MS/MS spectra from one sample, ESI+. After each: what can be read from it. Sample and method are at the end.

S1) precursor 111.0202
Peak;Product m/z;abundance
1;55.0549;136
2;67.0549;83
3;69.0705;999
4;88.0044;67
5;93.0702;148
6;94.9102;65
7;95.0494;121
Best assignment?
Tentative composition C4H8KO+. This ion alone may not settle the call. It comes off at 9.9 min.

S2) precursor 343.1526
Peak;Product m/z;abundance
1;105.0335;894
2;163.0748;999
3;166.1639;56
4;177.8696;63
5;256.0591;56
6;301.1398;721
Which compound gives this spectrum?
[M+H]+ of C20H22O5; best candidate, uncertain: Di(propylene glycol) dibenzoate, CC(COCC(C)OC(=O)c1ccccc1)OC(=O)c1ccccc1. Likely class: Benzene and substituted derivatives. It comes off at 9.7 min.
Peaks: 163.0748 C10H11O2+ (loss of C10H12O3) | 105.0335 C7H5O+
Chance of each structure for C20H22O5 [M+H]+: Di(propylene glycol) dibenzoate, CC(COCC(C)OC(=O)c1ccccc1)OC(=O)c1ccccc1: 0.58 | 2-(2-benzoyloxypropoxy)propyl benzoate, CC(COC(=O)c1ccccc1)OCC(C)OC(=O)c1ccccc1: 0.11 | 3-(3-benzoyloxypropoxy)propyl benzoate, O=C(OCCCOCCCOC(=O)c1ccccc1)c1ccccc1: 0.10 | 2-(1-benzoyloxypropan-2-yloxy)propyl benzoate, CC(COC(=O)c1ccccc1)OC(C)COC(=O)c1ccccc1: 0.09 | not listed: 0.12

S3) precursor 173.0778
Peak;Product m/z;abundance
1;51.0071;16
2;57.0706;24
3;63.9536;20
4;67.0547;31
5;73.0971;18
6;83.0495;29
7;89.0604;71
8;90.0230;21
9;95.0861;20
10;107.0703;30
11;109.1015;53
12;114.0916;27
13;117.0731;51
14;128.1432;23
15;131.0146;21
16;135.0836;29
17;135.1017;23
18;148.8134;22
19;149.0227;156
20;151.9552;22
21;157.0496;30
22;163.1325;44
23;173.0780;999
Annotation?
Tentative composition C6H14NaO4+. A better scan would help confirm this. It comes off at 9.8 min.

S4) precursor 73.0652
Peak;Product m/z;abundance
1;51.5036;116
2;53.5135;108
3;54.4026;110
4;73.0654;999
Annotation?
Tentative composition C4H9O+. A better scan would help confirm this. It comes off at 9.8 min.

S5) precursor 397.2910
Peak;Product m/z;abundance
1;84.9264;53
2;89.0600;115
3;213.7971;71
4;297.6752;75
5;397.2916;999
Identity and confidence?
The ion is C21H42NaO5+. This ion alone may not settle the call. It comes off at 9.8 min.

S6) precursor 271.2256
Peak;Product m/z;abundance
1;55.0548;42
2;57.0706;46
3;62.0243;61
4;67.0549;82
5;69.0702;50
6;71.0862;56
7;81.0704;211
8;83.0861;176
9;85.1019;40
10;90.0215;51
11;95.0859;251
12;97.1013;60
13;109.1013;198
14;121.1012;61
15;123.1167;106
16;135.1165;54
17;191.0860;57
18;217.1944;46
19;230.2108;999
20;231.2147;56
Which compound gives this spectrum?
Ion C16H31O3+, likely [M+H]+ of C16H30O3; structure open. Some main peaks are unassigned, so the spectrum may be mixed. It comes off at 9.9 min.

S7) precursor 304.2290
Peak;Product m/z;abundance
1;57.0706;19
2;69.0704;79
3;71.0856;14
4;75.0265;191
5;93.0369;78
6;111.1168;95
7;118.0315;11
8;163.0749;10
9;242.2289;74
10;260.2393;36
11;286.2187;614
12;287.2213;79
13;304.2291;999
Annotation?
Neutral losses: H2O to 286.2187. By mass alone: 111.1168 C8H15+, 69.0704 C5H9+. Formula candidates: C16H34NO2S+ (83% of fragment height). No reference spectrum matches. It comes off at 9.9 min.

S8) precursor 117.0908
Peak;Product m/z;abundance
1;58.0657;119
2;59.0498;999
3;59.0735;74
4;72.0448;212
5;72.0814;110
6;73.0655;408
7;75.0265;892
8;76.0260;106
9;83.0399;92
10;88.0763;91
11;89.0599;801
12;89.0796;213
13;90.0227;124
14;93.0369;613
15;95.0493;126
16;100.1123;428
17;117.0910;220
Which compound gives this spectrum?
Tentative composition C6H13O2+. Possibly formed in the source. Some main peaks are unassigned, so the spectrum may be mixed. It comes off at 9.9 min.

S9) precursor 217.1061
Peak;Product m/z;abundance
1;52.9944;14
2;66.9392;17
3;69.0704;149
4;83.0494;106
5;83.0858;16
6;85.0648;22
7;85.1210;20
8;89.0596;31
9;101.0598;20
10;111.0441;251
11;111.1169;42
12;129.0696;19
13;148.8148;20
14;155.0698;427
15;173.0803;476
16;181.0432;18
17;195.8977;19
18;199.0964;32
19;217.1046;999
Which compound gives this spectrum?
Formula candidates: C10H17O5+ (82% of fragment height). If right, neutral C10H16O5, [M+H]+. Assuming C10H17O5+: main product ions: 199.0964 C10H15O4+, 173.0803 C8H13O4+, 155.0698 C8H11O3+, 111.1169 C8H15+, 111.0441 C6H7O2+, 101.0598 C5H9O2+, 89.0596 C4H9O2+, 85.0648 C5H9O+, 83.0494 C5H7O+, 69.0704 C5H9+. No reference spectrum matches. It comes off at 9.8 min.

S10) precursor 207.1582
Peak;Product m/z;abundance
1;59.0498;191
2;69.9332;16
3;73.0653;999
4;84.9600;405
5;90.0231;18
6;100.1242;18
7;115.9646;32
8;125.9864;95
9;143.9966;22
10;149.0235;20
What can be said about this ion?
Ion C10H23O4+, likely [M+H]+ of C10H22O4; structure open. Likely class: Organooxygen compounds. A better scan would help confirm this. It comes off at 9.7 min.
Peaks: 73.0653 C4H9O+ (loss of C6H14O3) | 59.0498 C3H7O+ (loss of C7H16O3)
Chance of each structure for C10H22O4 [M+H]+: COCC(C)OCC(C)OCC(C)O: 0.39 | 2-[2-(2-methoxypropoxy)propoxy]propan-1-ol, COC(C)COC(C)COC(C)CO: 0.09 | 2-[1-(1-methoxypropan-2-yloxy)propan-2-yloxy]propan-1-ol, COCC(C)OCC(C)OC(C)CO: 0.03 | 1-[1-(2-methoxypropoxy)propan-2-yloxy]propan-2-ol, COC(C)COCC(C)OCC(C)O: 0.03 | not listed: 0.46

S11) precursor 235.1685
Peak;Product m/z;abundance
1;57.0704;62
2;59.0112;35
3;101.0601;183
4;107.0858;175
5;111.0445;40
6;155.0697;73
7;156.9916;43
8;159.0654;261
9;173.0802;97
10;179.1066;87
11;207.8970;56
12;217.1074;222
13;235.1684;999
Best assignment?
Ion C15H23O2+, likely [M+H]+ of C15H22O2; structure open. It comes off at 9.8 min.

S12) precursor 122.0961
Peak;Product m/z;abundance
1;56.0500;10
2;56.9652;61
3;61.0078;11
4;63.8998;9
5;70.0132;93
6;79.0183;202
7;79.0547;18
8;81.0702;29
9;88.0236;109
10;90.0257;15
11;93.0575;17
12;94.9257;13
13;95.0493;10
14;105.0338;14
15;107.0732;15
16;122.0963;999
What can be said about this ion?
The ion is C8H12N+. It comes off at 9.7 min.

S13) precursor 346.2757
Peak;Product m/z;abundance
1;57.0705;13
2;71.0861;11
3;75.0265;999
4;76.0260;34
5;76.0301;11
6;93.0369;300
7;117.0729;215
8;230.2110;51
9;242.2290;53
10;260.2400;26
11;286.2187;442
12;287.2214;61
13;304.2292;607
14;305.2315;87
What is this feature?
Neutral losses: C3H6 to 304.2292. Formula candidates: C19H40NO2S+ (81% of fragment height). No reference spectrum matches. It comes off at 9.8 min.

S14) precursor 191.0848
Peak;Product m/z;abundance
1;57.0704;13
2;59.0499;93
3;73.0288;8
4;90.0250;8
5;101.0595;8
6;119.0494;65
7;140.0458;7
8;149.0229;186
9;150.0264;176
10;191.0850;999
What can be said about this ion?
By mass alone: 59.0499 C3H7O+, 57.0704 C4H9+. No formula scored well. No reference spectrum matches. It comes off at 9.7 min.

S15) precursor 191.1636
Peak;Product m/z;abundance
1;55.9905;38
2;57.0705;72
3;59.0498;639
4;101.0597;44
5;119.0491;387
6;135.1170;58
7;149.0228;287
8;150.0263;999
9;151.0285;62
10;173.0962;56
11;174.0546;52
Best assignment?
Tentative composition C10H23O3+. It comes off at 9.8 min.

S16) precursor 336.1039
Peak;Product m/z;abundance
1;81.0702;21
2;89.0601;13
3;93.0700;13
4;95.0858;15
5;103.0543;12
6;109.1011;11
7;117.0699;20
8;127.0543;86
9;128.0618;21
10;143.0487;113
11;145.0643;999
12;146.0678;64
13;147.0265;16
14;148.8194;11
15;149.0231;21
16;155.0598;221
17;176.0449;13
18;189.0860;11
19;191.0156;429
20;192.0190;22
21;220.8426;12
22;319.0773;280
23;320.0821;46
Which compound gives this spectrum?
Tentative composition C20H18NO2S+. It comes off at 9.9 min.
Peaks: 319.0773 C20H15O2S+ (loss of NH3) | 191.0156 C10H7O2S+ (loss of C10H11N) | 145.0643 C10H9O+ (loss of C10H9NOS) | 143.0487 C10H7O+ (loss of C10H11NOS) | 127.0543 C10H7+
Chance of each structure for C20H14O2S [M+NH4]+: 1-naphthalen-1-ylsulfonylnaphthalene, O=S(=O)(c1cccc2ccccc12)c1cccc2ccccc12: 0.21 | 2-naphthalen-2-ylsulfonylnaphthalene, O=S(=O)(c1ccc2ccccc2c1)c1ccc2ccccc2c1: 0.11 | 2-naphthalen-1-ylsulfonylnaphthalene, O=S(=O)(c1ccc2ccccc2c1)c1cccc2ccccc12: 0.06 | not listed: 0.62

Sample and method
Listed for the study as a whole: Bacteria, Fungi
MS platform: Q Exactive Plus
Preparation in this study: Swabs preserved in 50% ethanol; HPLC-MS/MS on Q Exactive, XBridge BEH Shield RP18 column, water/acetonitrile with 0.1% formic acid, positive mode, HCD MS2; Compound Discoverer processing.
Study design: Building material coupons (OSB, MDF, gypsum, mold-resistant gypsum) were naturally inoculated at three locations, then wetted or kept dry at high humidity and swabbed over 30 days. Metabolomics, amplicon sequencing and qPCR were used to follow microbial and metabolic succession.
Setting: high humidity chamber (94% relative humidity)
Material: building material coupon swab
Dataset: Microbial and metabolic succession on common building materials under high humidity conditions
Keywords: metabolomics, built environment
Accession: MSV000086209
